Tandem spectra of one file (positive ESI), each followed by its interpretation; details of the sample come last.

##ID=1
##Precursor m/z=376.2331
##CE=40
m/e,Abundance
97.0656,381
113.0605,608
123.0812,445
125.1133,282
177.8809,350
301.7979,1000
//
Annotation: The ion is C18H34NO7+. A better scan would help confirm this. Retention 39 s.

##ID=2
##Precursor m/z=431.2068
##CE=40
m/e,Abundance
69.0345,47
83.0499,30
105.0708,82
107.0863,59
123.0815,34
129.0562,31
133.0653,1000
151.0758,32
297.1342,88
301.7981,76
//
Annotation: C24H31O7+; most likely C24H30O7 as [M+H]+. No structure assigned. Likely class: Benzene and substituted derivatives. Retention 40 s.
Peaks:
m/z 133.0653 C9H9O+
m/z 107.0863 C8H11+
m/z 105.0708 C8H9+
m/z 69.0345 C4H5O+

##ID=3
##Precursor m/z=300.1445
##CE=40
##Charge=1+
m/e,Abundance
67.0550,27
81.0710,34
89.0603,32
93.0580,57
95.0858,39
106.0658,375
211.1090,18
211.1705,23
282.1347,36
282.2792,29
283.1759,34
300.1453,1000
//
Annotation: Tentative composition C14H22NO6+. This spectrum alone may not be enough to confirm it. Retention 40 s.
Peaks:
m/z 300.1453 precursor
m/z 282.1347 C14H20NO5+ (loss of H2O)
m/z 106.0658 C7H8N+
m/z 95.0858 C7H11+
m/z 93.0580 C6H7N+•
m/z 89.0603 C4H9O2+
m/z 81.0710 C6H9+
m/z 67.0550 C5H7+

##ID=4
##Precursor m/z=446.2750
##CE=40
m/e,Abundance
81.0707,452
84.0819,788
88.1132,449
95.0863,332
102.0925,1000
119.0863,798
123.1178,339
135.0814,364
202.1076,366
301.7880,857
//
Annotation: Tentative composition C22H40NO8+. A better scan would help confirm this. The spectrum may be mixed. Retention 41 s.
Peaks:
m/z 135.0814 C9H11O+
m/z 123.1178 C9H15+
m/z 119.0863 C9H11+
m/z 95.0863 C7H11+
m/z 81.0707 C6H9+

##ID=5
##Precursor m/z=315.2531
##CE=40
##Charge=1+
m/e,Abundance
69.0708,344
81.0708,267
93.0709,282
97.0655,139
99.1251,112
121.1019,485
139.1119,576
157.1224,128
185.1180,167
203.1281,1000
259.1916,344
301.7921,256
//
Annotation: Tentatively Dibutyl sebacate, CCCCOC(=O)CCCCCCCCC(=O)OCCCC (C18H34O4, [M+H]+). Likely class: Fatty Acyls. Retention 41 s.
Peaks:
m/z 259.1916 C14H27O4+ (loss of C4H8)
m/z 185.1180 C10H17O3+
m/z 157.1224 C9H17O2+
m/z 139.1119 C9H15O+
m/z 121.1019 C9H13+
m/z 97.0655 C6H9O+
m/z 93.0709 C7H9+
m/z 81.0708 C6H9+
m/z 69.0708 C5H9+
Candidates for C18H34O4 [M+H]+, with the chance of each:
Dibutyl sebacate, CCCCOC(=O)CCCCCCCCC(=O)OCCCC: 0.68
1-O-butyl 10-O-(2-methylpropyl) decanedioate, CCCCOC(=O)CCCCCCCCC(=O)OCC(C)C: 0.04
not listed: 0.28

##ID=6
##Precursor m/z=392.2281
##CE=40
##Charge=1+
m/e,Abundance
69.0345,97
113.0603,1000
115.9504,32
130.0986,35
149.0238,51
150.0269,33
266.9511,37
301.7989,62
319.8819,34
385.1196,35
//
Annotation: Tentatively C=C(C)C(=O)OCCOCCOCCOCCOCCOC(=O)C(=C)C or a related isomer (C18H30O8, [M+NH4]+). Retention 41 s.
Peaks:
m/z 149.0238 C8H5O3+
m/z 113.0603 C6H9O2+
m/z 69.0345 C4H5O+
Candidates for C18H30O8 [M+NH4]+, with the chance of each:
C=C(C)C(=O)OCCOCCOCCOCCOCCOC(=O)C(=C)C: 0.37
not listed: 0.63

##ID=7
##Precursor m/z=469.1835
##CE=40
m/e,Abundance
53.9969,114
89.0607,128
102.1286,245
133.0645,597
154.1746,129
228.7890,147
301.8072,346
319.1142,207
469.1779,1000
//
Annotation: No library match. Formula: undetermined. Low-mass fragments fit 102.1286 C6H16N+, 89.0607 C4H9O2+. Often a marker: 89.0607 (polyethylene glycol unit); isomers are possible. The spectrum may be mixed. Retention 42 s.

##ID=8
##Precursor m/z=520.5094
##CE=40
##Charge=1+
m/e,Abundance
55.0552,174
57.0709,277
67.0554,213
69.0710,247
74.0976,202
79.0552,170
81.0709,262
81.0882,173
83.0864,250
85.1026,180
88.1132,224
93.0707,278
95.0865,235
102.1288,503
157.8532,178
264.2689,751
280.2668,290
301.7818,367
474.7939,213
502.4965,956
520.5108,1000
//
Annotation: The ion is C34H66NO2+. The spectrum may be mixed. Retention 42 s.
Peaks:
m/z 520.5108 precursor
m/z 102.1288 C6H16N+
m/z 95.0865 C7H11+
m/z 93.0707 C7H9+
m/z 88.1132 C5H14N+
m/z 85.1026 C6H13+
m/z 83.0864 C6H11+
m/z 81.0709 C6H9+
m/z 79.0552 C6H7+
m/z 74.0976 C4H12N+
m/z 69.0710 C5H9+
m/z 67.0554 C5H7+
m/z 57.0709 C4H9+
m/z 55.0552 C4H7+

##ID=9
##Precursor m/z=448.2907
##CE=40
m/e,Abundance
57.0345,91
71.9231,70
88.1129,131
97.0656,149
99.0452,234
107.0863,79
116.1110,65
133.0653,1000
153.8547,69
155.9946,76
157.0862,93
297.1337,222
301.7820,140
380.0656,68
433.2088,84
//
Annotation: The ion is C22H42NO8+. A better scan would help confirm this. The spectrum may be mixed. Retention 43 s.
Peaks:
m/z 157.0862 C8H13O3+
m/z 133.0653 C9H9O+
m/z 107.0863 C8H11+
m/z 99.0452 C5H7O2+
m/z 97.0656 C6H9O+
m/z 57.0345 C3H5O+

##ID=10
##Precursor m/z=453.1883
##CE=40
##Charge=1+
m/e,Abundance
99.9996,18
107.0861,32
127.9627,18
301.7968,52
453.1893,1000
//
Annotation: The ion is C24H30NaO7+. This ion alone may not settle the call. Retention 43 s.

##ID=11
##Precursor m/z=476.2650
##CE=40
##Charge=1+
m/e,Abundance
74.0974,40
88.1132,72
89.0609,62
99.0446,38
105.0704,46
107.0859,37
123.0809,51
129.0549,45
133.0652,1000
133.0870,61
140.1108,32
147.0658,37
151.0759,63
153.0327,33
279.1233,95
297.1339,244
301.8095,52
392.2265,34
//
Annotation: Tentative composition C26H38NO7+. Retention 44 s.
Peaks:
m/z 151.0759 C9H11O2+
m/z 133.0652 C9H9O+
m/z 129.0549 C6H9O3+
m/z 123.0809 C8H11O+
m/z 105.0704 C8H9+

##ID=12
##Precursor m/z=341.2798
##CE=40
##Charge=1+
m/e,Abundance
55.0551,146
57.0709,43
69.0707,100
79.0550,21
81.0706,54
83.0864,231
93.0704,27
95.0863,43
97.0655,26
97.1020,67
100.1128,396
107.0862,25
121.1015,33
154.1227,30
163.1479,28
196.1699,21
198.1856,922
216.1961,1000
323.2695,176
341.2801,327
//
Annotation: The ion is C19H37N2O3+. Likely class: Fatty Acyls. Retention 44 s.
Peaks:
m/z 341.2801 precursor
m/z 198.1856 C12H24NO+
m/z 100.1128 C6H14N+
m/z 97.1020 C7H13+
m/z 95.0863 C7H11+
m/z 83.0864 C6H11+
m/z 81.0706 C6H9+
m/z 69.0707 C5H9+
m/z 57.0709 C4H9+
m/z 55.0551 C4H7+

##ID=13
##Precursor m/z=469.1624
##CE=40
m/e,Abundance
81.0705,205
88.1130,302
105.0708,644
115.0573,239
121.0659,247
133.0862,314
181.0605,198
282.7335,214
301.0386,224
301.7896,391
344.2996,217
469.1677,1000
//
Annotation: The ion is C24H30KO7+. This ion alone may not settle the call. Retention 46 s.

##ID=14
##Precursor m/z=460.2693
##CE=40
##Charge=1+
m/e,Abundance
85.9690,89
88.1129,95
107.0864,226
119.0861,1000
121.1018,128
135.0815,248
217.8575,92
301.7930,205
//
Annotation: Tentative composition C26H38NO6+. A better scan would help confirm this. Retention 46 s.
Peaks:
m/z 135.0815 C9H11O+
m/z 121.1018 C9H13+
m/z 119.0861 C9H11+
m/z 107.0864 C8H11+

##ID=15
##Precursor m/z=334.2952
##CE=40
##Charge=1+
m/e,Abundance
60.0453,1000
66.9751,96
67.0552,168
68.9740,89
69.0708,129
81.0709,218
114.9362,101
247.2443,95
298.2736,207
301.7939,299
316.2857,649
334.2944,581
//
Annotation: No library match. Formula candidates: C18H40NO4+ (score 0.96, explains 56%). If right, neutral C18H39NO4, [M+H]+. Under C18H40NO4+: fragment formulas: 316.2857 C18H38NO3+, 81.0709 C6H9+, 69.0708 C5H9+, 67.0552 C5H7+, 60.0453 C2H6NO+. Mass differences fit H2O to 316.2857. Retention 47 s.

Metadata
Sample origin: Homo sapiens; Rickettsia parkeri
MS platform: Thermo Q Exactive HF hybrid Orbitrap
Time: 4 days
Treatment: Rickettsia parkeri infection
Strain: A549
Material: A549 cells
Project: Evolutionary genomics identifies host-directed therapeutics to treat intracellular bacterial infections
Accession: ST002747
